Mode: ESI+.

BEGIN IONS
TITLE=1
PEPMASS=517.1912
89.058 11
133.098 11
159.115 7
220.049 7
221.076 8
238.982 7
270.066 7
281.039 7
289.148 9
295.090 11
299.166 8 C16H27O3S+
309.203 10
321.960 8
322.173 9
358.048 8
397.170 8
397.816 6
437.192 10
437.232 100 C18H38NaO10+ (loss of SO3)
438.229 15
441.005 14
484.187 13
486.187 10
488.909 7
491.017 8
514.113 9
514.213 7
515.218 6
END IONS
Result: Tentative composition C18H38NaO13S+. This ion alone may not settle the call. It comes off at 2.4 min.

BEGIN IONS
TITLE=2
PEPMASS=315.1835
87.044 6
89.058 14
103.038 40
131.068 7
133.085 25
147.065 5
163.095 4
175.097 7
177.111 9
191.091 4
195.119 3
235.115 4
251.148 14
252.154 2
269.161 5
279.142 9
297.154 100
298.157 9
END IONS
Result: Likely magnesium adduct ion: MgC15H31O3S+. It comes off at 2.2 min.

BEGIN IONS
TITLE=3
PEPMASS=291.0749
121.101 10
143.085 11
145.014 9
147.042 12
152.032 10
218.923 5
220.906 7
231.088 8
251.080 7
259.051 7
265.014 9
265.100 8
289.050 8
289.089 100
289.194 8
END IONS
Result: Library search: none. No formula scored well. Low-mass fragments fit 143.085 C11H11+. It comes off at 1.8 min.

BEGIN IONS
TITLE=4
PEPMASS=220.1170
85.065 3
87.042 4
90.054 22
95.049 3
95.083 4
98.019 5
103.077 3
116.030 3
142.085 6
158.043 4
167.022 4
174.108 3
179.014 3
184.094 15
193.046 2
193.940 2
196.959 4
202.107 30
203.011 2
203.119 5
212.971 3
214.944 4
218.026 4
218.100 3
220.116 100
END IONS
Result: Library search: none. No formula scored well. Losses from the precursor: H2O to 202.107. Low-mass fragments fit 90.054 C3H8NO2+, 85.065 C5H9O+. It comes off at 0.8 min.

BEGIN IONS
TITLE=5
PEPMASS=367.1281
132.925 5
151.032 4
159.033 5
163.026 4
179.021 3
189.044 5
207.060 10
208.057 4
233.068 9
234.929 4
237.007 3
238.946 3
249.061 4
251.077 15 C12H13NO5+•
255.118 3
259.079 4
263.104 3
277.093 9
279.104 5
295.099 5
297.155 3
301.940 4
309.012 3
313.036 4
319.117 4
321.121 100 C19H17N2O3+ (loss of CH2O2)
322.124 10
323.139 8 C19H19N2O3+ (loss of CO2)
339.229 6
341.051 6
341.356 6
342.891 4
347.229 3
359.266 4
360.387 4
361.208 4
END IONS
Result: Tentative composition C20H19N2O5+. It comes off at 2.2 min.

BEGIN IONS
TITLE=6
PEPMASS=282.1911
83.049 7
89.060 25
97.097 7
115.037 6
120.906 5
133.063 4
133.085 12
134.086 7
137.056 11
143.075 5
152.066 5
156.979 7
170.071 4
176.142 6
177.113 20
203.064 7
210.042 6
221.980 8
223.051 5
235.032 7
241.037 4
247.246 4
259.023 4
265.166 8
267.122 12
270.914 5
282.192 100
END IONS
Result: Tentative composition C12H28NO6+. This scan alone may not settle the call. It comes off at 2.4 min.

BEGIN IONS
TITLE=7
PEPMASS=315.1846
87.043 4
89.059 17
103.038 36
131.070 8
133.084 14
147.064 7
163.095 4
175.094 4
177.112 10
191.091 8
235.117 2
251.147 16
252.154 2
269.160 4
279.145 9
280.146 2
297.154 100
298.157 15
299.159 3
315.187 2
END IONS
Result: Likely magnesium adduct ion: MgC15H31O3S+. It comes off at 2.2 min.

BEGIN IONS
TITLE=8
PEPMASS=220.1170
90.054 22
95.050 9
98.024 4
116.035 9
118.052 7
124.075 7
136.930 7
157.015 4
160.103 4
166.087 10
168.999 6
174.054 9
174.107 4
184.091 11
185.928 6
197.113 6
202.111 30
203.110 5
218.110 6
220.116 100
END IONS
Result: Ion formula C9H18NO5+; adduct and structure open. It comes off at 0.8 min.

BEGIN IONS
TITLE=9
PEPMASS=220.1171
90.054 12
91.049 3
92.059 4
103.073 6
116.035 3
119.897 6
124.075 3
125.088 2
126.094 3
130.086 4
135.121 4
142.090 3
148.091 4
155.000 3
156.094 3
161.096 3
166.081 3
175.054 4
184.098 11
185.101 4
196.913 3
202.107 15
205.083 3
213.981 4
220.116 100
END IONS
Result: C9H18NO5+; most likely C9H17NO5 as [M+H]+. No structure assigned. It comes off at 0.9 min.

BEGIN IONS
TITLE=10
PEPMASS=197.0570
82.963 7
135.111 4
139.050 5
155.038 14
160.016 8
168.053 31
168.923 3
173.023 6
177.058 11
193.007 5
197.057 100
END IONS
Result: Tentative composition C11H10NaO2+. This ion alone may not settle the call. It comes off at 2.4 min.

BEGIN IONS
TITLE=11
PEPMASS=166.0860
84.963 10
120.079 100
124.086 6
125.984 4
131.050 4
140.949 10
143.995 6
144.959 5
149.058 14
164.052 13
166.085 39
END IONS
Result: Tentative composition C9H12NO2+. This scan alone may not settle the call. It comes off at 0.6 min.

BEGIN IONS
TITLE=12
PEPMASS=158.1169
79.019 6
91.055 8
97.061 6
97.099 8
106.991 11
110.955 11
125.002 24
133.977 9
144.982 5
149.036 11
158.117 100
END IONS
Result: Tentative composition C8H16NO2+. It comes off at 2.3 min.

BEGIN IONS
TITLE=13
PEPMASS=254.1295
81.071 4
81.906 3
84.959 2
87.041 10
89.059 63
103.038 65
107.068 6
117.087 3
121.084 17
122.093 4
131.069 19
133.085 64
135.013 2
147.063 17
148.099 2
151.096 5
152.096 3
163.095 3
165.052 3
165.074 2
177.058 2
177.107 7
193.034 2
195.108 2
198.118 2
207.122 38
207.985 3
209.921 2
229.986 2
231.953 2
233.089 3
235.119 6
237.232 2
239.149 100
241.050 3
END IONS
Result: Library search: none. No formula scored well. It comes off at 1.8 min.

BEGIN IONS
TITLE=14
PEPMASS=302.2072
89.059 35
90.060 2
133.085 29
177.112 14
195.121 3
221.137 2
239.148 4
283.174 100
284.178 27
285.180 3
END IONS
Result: Likely magnesium adduct ion: MgC16H31O2Na+. It comes off at 2.1 min.

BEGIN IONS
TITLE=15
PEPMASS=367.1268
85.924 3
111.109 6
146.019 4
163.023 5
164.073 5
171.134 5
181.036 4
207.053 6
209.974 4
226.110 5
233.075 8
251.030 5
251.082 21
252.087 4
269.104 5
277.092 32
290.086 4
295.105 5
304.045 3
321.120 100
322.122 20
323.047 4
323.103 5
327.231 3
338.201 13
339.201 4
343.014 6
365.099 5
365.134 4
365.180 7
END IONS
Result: Tentative composition C20H19N2O5+. This scan alone may not settle the call. It comes off at 2.1 min.

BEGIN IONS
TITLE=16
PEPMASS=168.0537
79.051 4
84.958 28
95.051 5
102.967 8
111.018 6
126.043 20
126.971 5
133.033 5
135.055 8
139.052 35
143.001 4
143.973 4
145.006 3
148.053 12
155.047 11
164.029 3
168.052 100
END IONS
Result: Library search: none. No formula scored well. Losses from the precursor: C2H2O to 126.043. Low-mass fragments fit 111.018 C4H3N2O2+. It comes off at 2.2 min.

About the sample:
Source: Homo sapiens
Instrument: maXis
Study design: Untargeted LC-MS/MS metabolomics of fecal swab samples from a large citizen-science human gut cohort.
Material: feces
Extract: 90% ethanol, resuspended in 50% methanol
Clinical group: unhealthy (not otherwise specified)
Title: AmericanGut3K dataset
Keywords: Fecal
